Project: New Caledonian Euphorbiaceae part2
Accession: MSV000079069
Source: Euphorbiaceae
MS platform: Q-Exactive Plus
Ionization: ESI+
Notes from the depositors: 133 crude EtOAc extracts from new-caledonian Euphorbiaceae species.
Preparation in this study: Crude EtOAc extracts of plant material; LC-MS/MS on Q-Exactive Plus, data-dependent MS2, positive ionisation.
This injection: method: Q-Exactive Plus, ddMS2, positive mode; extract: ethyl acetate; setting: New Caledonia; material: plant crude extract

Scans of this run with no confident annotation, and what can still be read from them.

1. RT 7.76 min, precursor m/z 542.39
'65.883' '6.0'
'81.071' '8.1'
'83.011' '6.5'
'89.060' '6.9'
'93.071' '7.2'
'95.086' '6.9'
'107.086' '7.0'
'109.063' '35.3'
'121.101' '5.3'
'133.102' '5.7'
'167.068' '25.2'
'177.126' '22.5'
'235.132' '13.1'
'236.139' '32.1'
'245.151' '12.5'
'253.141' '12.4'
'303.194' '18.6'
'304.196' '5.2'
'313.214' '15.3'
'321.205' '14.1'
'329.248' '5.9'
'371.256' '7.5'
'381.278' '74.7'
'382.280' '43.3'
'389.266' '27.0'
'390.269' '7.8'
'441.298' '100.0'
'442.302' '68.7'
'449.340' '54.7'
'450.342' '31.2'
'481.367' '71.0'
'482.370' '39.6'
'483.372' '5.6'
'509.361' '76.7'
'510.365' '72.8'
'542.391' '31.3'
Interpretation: Low-mass fragments fit 133.102 C10H13+, 107.086 C8H11+, 89.060 C4H9O2+.

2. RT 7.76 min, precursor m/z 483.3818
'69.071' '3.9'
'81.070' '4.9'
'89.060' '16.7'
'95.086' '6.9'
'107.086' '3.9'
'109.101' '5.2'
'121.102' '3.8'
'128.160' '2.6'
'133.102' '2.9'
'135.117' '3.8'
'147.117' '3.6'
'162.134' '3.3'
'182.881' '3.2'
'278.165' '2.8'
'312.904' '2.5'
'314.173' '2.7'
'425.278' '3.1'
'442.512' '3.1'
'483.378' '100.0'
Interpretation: Low-mass fragments fit 109.101 C8H13+, 95.086 C7H11+, 89.060 C4H9O2+.

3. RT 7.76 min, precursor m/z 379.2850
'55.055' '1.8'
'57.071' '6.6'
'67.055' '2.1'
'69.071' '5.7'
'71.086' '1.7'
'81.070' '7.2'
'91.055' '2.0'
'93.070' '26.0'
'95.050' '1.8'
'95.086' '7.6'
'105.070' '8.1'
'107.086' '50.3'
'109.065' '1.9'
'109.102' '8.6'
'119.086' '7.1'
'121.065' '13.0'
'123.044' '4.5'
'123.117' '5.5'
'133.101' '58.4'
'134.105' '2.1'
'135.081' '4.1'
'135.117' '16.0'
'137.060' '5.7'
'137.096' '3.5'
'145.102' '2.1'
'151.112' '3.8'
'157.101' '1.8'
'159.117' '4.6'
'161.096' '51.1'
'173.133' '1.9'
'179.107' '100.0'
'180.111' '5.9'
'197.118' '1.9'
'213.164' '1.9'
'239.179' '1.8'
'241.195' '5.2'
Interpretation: Low-mass fragments fit 133.101 C10H13+, 107.086 C8H11+, 93.070 C7H9+.

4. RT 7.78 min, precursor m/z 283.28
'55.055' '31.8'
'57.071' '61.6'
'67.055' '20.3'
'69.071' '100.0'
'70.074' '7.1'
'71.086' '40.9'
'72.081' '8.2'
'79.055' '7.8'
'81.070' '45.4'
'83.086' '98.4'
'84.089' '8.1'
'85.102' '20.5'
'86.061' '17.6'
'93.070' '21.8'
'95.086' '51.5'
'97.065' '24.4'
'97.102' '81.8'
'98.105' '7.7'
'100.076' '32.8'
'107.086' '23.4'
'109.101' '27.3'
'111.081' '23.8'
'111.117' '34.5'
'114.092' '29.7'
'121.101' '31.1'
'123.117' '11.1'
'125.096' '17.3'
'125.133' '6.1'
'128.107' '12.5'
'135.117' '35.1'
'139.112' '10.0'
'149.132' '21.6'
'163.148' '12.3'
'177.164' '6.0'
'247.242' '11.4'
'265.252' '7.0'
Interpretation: Low-mass fragments fit 83.086 C6H11+, 81.070 C6H9+, 69.071 C5H9+.

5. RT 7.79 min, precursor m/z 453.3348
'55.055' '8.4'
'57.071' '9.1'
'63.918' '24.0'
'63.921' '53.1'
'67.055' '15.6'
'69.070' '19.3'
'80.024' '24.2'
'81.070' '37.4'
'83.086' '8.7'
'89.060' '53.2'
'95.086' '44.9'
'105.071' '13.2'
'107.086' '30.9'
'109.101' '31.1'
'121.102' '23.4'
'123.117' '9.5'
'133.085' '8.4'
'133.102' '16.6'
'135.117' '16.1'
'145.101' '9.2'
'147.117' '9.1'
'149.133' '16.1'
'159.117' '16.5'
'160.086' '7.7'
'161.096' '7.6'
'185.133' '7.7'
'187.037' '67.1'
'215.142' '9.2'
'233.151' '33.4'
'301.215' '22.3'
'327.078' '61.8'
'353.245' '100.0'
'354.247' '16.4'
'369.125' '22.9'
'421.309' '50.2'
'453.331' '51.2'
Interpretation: Low-mass fragments fit 95.086 C7H11+, 89.060 C4H9O2+, 81.070 C6H9+.

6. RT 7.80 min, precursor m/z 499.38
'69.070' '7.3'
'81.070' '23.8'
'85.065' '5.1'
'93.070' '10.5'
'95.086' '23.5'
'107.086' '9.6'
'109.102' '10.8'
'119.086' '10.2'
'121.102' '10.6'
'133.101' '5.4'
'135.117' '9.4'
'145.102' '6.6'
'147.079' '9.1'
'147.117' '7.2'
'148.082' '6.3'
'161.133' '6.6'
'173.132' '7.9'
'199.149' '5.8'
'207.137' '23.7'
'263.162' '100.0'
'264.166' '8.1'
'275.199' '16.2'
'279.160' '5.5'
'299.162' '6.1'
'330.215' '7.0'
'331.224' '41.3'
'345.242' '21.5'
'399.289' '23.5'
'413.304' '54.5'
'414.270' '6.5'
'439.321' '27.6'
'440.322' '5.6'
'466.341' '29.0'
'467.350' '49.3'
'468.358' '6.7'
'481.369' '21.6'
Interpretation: Low-mass fragments fit 109.102 C8H13+, 95.086 C7H11+, 81.070 C6H9+.

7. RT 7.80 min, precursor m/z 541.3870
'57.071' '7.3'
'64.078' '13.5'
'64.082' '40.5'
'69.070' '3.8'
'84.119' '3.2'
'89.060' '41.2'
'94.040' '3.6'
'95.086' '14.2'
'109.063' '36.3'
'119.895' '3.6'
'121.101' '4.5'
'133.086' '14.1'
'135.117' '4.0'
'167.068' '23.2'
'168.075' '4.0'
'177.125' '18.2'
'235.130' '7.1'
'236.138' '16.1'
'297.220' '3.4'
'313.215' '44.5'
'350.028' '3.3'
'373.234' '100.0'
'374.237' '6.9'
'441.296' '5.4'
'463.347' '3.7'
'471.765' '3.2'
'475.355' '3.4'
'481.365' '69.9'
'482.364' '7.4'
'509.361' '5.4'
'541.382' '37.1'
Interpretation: Low-mass fragments fit 133.086 C6H13O3+, 95.086 C7H11+, 89.060 C4H9O2+.

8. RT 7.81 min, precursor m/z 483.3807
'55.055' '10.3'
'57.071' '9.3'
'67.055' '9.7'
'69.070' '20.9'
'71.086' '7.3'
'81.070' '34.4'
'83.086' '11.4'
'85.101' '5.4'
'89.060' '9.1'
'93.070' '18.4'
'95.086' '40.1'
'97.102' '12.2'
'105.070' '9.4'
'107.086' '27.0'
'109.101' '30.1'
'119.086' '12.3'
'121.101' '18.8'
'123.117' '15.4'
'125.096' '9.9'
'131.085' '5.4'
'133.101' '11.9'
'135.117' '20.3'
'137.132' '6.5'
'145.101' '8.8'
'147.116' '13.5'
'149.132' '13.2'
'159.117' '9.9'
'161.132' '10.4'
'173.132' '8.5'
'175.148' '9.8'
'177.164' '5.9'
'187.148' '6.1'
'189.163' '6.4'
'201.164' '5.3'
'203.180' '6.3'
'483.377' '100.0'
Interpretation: Low-mass fragments fit 109.101 C8H13+, 95.086 C7H11+, 81.070 C6H9+.

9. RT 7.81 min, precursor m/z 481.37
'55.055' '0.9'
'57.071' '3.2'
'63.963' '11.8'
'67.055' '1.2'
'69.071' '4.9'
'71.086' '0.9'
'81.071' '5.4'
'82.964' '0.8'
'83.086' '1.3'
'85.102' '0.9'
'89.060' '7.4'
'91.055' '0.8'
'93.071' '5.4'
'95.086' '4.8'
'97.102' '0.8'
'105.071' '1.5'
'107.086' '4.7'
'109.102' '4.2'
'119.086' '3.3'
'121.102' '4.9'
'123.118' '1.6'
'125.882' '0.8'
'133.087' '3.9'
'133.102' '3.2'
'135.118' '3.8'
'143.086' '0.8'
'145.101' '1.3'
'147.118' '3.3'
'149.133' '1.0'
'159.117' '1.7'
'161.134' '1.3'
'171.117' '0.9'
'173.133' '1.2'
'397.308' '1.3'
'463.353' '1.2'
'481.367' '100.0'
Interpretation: Low-mass fragments fit 93.071 C7H9+, 89.060 C4H9O2+, 81.071 C6H9+.

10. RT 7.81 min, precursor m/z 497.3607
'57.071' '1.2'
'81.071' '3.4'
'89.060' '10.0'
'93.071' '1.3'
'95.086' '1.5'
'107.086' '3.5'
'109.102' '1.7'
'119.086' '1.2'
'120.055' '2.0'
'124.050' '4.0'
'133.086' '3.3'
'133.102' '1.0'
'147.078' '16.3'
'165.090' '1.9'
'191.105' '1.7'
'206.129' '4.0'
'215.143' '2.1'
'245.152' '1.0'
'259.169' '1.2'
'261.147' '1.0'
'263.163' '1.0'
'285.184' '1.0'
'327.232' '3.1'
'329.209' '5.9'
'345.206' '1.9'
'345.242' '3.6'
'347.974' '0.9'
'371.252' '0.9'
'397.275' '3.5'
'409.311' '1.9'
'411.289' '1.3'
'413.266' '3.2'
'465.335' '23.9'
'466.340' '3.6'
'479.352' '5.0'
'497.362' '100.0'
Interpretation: Low-mass fragments fit 107.086 C8H11+, 89.060 C4H9O2+, 81.071 C6H9+.

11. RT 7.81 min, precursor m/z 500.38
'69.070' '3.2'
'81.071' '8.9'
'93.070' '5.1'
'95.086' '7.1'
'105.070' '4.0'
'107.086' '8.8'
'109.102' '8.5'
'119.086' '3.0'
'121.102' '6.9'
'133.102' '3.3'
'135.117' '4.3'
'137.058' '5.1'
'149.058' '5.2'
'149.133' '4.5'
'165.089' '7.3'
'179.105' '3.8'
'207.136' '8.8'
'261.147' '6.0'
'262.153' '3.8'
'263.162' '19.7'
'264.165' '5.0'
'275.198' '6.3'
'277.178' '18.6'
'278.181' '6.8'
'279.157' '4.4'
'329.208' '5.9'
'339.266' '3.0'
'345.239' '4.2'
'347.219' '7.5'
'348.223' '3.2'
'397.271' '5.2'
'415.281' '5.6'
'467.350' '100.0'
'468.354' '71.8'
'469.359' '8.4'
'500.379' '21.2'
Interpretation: Low-mass fragments fit 109.102 C8H13+, 107.086 C8H11+, 81.071 C6H9+.

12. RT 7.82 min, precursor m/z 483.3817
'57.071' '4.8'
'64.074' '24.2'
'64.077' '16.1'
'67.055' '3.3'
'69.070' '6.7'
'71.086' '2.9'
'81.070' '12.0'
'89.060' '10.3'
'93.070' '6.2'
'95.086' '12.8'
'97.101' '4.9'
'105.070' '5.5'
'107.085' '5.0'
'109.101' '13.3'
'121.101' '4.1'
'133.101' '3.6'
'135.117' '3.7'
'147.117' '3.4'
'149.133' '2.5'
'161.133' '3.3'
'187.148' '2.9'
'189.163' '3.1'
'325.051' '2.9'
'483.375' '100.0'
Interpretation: Low-mass fragments fit 109.101 C8H13+, 95.086 C7H11+, 81.070 C6H9+.

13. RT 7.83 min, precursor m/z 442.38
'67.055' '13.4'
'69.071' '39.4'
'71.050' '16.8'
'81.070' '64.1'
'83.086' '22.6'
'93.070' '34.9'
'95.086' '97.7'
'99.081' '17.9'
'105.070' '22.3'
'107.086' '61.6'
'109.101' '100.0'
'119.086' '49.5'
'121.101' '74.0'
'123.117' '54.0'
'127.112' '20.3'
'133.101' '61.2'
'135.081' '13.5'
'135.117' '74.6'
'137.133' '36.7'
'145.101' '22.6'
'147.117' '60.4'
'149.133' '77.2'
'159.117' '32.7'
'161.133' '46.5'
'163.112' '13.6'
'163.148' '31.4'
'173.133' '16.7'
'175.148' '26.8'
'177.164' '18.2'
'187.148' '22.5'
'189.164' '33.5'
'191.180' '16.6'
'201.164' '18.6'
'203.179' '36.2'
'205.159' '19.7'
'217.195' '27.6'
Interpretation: Low-mass fragments fit 149.133 C11H17+, 109.101 C8H13+, 95.086 C7H11+.

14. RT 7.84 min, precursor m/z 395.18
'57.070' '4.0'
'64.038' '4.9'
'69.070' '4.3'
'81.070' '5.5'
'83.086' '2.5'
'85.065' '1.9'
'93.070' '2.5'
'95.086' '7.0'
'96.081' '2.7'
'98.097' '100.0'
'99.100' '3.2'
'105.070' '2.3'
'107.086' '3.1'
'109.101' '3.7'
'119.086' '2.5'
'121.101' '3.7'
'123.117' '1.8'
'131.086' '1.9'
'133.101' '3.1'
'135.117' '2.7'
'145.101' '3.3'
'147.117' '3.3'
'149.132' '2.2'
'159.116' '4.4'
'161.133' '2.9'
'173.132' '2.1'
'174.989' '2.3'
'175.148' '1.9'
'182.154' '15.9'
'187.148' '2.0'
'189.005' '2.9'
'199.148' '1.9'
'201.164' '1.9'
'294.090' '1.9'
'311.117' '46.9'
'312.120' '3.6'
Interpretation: Low-mass fragments fit 98.097 C6H12N+, 95.086 C7H11+, 81.070 C6H9+.

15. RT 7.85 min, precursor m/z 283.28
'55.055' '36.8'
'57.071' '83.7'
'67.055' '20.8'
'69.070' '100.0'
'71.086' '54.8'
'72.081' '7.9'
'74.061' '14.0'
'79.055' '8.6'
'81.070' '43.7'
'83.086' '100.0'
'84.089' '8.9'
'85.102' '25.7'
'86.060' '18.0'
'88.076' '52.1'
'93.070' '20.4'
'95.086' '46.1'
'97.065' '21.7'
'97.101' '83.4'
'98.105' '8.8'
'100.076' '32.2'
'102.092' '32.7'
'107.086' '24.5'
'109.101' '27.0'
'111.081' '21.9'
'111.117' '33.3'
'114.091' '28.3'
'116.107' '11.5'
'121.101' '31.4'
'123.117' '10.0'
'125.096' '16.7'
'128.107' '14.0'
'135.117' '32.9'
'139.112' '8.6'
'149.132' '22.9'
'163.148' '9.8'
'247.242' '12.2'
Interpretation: Low-mass fragments fit 83.086 C6H11+, 71.086 C5H11+, 69.070 C5H9+.
